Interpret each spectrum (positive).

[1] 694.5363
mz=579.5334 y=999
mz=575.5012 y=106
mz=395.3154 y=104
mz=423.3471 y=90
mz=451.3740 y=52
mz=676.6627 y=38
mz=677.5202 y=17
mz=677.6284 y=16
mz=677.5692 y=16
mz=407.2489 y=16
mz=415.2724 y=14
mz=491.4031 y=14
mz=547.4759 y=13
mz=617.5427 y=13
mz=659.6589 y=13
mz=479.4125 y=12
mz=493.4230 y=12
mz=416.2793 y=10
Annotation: The ion is C37H77NO8P+. RT = 519 s

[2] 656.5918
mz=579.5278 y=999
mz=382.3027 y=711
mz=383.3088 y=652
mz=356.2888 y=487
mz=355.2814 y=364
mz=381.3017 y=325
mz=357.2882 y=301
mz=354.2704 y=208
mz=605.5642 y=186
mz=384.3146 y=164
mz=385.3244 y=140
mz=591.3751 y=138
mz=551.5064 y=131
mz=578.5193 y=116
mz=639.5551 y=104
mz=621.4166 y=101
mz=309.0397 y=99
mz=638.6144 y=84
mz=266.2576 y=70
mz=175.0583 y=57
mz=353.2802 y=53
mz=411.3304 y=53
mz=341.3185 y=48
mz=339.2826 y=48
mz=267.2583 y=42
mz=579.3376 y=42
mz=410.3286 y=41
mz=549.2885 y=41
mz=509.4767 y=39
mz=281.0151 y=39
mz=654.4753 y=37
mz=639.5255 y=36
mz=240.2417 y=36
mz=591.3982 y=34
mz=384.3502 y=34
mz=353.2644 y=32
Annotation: Best ion formula, uncertain: C41H79NNaO3+. Another ion of the same compound would help confirm this. RT = 507 s

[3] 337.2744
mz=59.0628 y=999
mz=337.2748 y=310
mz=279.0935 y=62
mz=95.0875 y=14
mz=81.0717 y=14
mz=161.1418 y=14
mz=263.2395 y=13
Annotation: Best ion formula, uncertain: C21H37O3+. Much of the strong signal is not assigned to this ion. RT = 516 s

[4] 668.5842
mz=633.5719 y=999 id=C40H75NO4+•
mz=370.3404 y=306
mz=338.2768 y=269
mz=371.3411 y=224
mz=381.3019 y=199 id=C23H41O4+
mz=369.3374 y=175 id=C23H45O3+
mz=369.3014 y=172 id=C22H41O4+
mz=339.2780 y=157
mz=337.2721 y=119 id=C21H37O3+
mz=395.3133 y=106 id=C24H43O4+
mz=591.5301 y=104
mz=651.5805 y=87
mz=549.4849 y=83 id=C35H65O4+ loss of C5H13NO2
mz=397.3295 y=53 id=C24H45O4+
mz=631.5713 y=51
mz=563.5050 y=48 id=C36H67O4+ loss of C4H11NO2
mz=409.3333 y=48 id=C25H45O4+
mz=650.6288 y=35
mz=577.5208 y=26
mz=651.6169 y=24
mz=311.2894 y=23
mz=265.2483 y=22
mz=632.5801 y=22
mz=355.2786 y=22
mz=368.3096 y=19
mz=425.3631 y=18
mz=631.5493 y=17
mz=263.2423 y=17
mz=383.3222 y=17
mz=651.6625 y=16
mz=650.5737 y=14
mz=296.3008 y=13
mz=121.1002 y=13
mz=313.2940 y=11
mz=353.2730 y=11
mz=341.2936 y=11
Annotation: Best ion formula, uncertain: C40H78NO6+. A better scan would help confirm this. Confidence 0.68. RT = 515 s

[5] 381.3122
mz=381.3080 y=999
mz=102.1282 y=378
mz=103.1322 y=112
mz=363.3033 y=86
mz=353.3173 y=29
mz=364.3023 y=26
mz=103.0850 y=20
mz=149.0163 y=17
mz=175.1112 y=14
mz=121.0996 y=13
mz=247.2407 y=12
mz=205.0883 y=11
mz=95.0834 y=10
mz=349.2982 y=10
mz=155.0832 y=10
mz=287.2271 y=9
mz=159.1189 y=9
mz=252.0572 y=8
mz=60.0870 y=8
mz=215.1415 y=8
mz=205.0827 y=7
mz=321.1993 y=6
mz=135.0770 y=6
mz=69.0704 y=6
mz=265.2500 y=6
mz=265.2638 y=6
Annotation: Precursor loses H2O to 363.3033. Formula candidates: C22H41N2O3+ (score 0.53, explains 39%). Top candidate: [M+H]+ of C22H40N2O3. If C22H41N2O3+: fragment formulas: 353.3173 C21H41N2O2+, 102.1282 C6H16N+. RT = 506 s

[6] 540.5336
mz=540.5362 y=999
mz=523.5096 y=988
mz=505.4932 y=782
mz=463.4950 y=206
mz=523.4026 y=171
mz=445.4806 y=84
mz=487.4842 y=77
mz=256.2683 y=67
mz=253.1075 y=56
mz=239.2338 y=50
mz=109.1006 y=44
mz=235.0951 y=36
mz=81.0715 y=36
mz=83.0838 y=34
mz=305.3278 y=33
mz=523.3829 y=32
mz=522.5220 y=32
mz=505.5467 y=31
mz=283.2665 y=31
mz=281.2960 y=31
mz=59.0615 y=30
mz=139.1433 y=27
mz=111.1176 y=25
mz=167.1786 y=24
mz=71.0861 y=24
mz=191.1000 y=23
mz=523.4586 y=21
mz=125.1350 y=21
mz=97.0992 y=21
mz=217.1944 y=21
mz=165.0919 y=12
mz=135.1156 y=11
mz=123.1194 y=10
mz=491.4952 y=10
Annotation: The ion is C34H70NO3+. RT = 507 s

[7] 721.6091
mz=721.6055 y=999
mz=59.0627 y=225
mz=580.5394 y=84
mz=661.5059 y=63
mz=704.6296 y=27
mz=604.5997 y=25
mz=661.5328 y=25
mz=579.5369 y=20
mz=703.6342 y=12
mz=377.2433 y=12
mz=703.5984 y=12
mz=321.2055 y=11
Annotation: The ion is C43H81N2O6+. Another ion of the same compound would help confirm this. RT = 510 s

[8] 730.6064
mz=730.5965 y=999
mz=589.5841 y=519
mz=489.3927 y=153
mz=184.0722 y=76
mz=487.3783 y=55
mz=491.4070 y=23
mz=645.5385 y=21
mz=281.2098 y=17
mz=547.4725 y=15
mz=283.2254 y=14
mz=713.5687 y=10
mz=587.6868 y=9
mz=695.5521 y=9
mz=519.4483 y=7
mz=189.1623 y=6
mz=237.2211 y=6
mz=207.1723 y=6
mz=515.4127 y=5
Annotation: Formula candidates: C42H85NO6P+ (score 0.18, explains 88%). RT = 512 s

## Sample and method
Sample: method: QTOF positive mode; run type: pooled QC
Title: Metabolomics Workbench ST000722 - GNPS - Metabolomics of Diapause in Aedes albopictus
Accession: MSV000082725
